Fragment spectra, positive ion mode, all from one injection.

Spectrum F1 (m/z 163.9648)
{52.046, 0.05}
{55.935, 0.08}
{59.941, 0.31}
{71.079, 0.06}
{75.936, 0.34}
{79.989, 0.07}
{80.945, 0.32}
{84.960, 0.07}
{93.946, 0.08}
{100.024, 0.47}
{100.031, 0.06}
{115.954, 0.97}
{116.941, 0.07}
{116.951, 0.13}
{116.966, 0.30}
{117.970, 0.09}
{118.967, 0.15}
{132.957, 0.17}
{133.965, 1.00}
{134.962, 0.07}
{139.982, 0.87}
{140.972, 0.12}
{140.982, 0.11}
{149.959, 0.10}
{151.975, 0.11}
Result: Reads as inorganic or metal-containing ion. (p = 0.65). Retention 0.2 min.

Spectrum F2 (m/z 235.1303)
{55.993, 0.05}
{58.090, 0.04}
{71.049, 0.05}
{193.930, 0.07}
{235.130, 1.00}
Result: Best ion formula, uncertain: C12H20NaO3+. Another ion of the same compound would help confirm this. Retention 2.2 min.

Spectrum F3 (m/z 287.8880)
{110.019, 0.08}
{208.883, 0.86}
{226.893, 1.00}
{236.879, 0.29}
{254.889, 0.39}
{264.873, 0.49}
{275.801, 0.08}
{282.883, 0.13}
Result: Reads as inorganic or metal-containing ion. (p = 0.80). Retention 2.2 min.

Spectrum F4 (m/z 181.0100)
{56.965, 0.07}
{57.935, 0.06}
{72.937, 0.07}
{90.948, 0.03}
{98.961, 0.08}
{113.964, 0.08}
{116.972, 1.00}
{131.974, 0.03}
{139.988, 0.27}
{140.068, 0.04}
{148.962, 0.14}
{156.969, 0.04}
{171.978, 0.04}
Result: Reads as inorganic or metal-containing ion. (p = 0.80). Retention 2.2 min.

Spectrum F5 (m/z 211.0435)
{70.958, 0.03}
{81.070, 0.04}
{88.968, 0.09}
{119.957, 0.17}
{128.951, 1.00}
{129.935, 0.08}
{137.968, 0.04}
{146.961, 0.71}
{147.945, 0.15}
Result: Reads as inorganic or metal-containing ion. (p = 0.80). Retention 2.6 min.

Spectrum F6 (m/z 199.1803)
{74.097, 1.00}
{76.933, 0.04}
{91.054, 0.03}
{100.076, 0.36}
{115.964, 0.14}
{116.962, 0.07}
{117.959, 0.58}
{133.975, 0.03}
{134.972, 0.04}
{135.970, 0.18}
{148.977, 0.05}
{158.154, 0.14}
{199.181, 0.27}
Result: C11H23N2O+; most likely C11H22N2O as [M+H]+. No structure assigned. Likely class: Organic carbonic acids and derivatives. (p = 0.77). Retention 2.6 min.
Structure candidates for C11H22N2O [M+H]+, most likely first: 0.31 3-cyclohexyl-1,1-diethylurea, CCN(CC)C(=O)NC1CCCCC1; 0.69 not listed
Assigned peaks: 74.097 C4H12N+ loss of C7H11NO; 100.076 C5H10NO+ loss of C6H13N; 158.154 C9H20NO+ loss of C2H3N; 199.181 precursor

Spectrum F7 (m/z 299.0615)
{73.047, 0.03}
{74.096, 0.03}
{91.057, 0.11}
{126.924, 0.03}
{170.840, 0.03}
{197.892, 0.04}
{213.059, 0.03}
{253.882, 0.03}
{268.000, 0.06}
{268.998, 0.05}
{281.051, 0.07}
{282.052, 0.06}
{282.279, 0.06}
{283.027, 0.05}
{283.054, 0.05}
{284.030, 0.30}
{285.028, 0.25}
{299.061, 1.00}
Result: Best ion formula, uncertain: C22H7N2+. May be an in-source fragment. Retention 2.7 min.

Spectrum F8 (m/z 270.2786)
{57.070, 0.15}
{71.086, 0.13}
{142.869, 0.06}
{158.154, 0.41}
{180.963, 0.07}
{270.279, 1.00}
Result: C17H36NO+; most likely C17H35NO as [M+H]+. No structure assigned. (p = 0.79). Retention 2.8 min.
Structure candidates for C17H35NO [M+H]+, most likely first: 0.28 7-methyl-N-octyloctanamide, CCCCCCCCNC(=O)CCCCCC(C)C; 0.08 N-octylnonanamide, CCCCCCCCNC(=O)CCCCCCCC; 0.06 Capsi-amide, CC(=O)NCCCCCCCCCCCCC(C)C; 0.58 not listed
Assigned peaks: 57.070 C4H9+; 71.086 C5H11+ loss of C12H25NO; 158.154 C9H20NO+ loss of C8H16; 270.279 precursor

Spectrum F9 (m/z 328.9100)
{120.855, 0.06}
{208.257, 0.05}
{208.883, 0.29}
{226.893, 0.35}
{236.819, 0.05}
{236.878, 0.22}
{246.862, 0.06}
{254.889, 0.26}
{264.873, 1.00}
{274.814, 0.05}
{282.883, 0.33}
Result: Reads as inorganic or metal-containing ion. (p = 0.80). Retention 2.8 min.

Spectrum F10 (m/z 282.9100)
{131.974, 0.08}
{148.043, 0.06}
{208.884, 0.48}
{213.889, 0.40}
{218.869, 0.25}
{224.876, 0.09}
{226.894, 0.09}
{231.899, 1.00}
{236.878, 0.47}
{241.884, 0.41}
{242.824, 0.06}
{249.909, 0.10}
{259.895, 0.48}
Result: Reads as inorganic or metal-containing ion. (p = 0.80). Retention 3.1 min.

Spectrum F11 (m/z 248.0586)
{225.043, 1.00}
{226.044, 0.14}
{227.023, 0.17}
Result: Reads as siloxane background ion. (p = 0.95). Retention 3.2 min.

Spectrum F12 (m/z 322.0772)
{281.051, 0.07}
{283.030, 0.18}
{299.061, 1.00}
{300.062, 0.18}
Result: Reads as siloxane background ion. (p = 0.95). Retention 3.2 min.

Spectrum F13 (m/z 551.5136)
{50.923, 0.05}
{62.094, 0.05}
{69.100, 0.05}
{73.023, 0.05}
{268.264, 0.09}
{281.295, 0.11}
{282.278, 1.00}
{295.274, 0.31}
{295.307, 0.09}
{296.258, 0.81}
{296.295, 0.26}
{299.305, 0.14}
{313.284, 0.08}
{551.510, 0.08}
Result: Best ion formula, uncertain: C34H67N2O3+. A better scan would help confirm this. (p = 0.82). Retention 3.3 min.
Assigned peaks: 268.264 C17H34NO+; 281.295 C18H37N2+; 282.278 C18H36NO+; 295.274 C18H35N2O+; 296.258 C18H34NO2+; 296.295 C19H38NO+; 299.305 C18H39N2O+; 313.284 C18H37N2O2+; 551.510 precursor

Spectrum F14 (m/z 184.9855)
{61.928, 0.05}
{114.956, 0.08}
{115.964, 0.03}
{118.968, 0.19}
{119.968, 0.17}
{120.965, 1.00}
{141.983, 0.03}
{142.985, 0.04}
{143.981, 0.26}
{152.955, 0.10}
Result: Reads as inorganic or metal-containing ion. (p = 0.80). Retention 3.4 min.

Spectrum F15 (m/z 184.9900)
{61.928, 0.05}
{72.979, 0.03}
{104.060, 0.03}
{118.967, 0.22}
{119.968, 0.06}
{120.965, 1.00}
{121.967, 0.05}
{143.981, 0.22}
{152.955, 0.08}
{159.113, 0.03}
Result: Reads as inorganic or metal-containing ion. (p = 0.80). Retention 3.9 min.

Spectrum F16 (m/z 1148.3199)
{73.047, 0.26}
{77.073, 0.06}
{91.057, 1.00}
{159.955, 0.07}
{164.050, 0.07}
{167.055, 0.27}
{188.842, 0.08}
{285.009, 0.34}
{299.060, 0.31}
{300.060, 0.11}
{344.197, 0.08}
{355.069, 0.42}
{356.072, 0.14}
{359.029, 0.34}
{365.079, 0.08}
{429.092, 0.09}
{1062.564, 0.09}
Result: Reads as siloxane background ion. (p = 0.95). Retention 4.0 min.

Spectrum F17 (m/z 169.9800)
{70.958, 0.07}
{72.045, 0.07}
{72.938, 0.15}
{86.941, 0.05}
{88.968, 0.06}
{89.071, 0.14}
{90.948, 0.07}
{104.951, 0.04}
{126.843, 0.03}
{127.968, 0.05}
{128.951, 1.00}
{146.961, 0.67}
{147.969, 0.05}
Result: Reads as inorganic or metal-containing ion. (p = 0.80). Retention 4.3 min.

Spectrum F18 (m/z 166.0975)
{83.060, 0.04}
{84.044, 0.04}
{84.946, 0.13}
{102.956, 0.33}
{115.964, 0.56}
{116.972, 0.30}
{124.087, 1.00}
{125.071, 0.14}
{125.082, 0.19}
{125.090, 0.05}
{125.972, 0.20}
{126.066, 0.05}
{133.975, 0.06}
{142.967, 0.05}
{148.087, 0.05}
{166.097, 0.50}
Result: C8H12N3O+; most likely C8H11N3O as [M+H]+. No structure assigned. Much of the strong signal is not assigned to this ion. Retention 4.4 min.

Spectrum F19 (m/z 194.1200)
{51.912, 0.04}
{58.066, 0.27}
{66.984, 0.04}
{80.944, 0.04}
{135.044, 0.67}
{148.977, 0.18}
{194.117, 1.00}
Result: C11H16NO2+; most likely C11H15NO2 as [M+H]+. No structure assigned. (p = 0.85). Retention 4.8 min.
Structure candidates for C11H15NO2 [M+H]+, most likely first: 0.17 Butyl 4-aminobenzoate, CCCCOC(=O)c1ccc(N)cc1; 0.04 pentyl pyridine-4-carboxylate, CCCCCOC(=O)c1ccncc1; 0.79 not listed
Assigned peaks: 58.066 C3H8N+ loss of C8H8O2; 135.044 C8H7O2+ loss of C3H9N; 194.117 precursor

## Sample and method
Instrument: Q Exactive
Run type: blank
Method: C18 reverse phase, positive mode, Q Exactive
Data set: ONR Primary - Stool
